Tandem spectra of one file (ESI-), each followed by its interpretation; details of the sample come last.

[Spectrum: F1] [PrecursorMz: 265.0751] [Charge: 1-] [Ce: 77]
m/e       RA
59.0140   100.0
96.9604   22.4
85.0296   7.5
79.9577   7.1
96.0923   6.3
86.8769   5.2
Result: Tentative composition C10H17O6S-. A better scan would help confirm this. RT 37 s.
Peak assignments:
- m/z 59.0140 C2H3O2-
- m/z 85.0296 C4H5O2- (C6H12O4S lost)
- m/z 96.9604 HO4S- (C10H16O2 lost)

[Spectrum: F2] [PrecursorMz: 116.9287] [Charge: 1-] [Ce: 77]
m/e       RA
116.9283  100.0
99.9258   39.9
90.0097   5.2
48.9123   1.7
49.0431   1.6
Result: Likely inorganic or metal-containing ion. RT 37 s.

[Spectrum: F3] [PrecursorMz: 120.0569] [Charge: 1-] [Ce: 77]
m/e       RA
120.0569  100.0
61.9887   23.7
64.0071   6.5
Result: Composition C6H6N3-; not identified further. A better scan would help confirm this. RT 37 s.

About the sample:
Acquired on: Thermo Orbitrap Exploris 240
Run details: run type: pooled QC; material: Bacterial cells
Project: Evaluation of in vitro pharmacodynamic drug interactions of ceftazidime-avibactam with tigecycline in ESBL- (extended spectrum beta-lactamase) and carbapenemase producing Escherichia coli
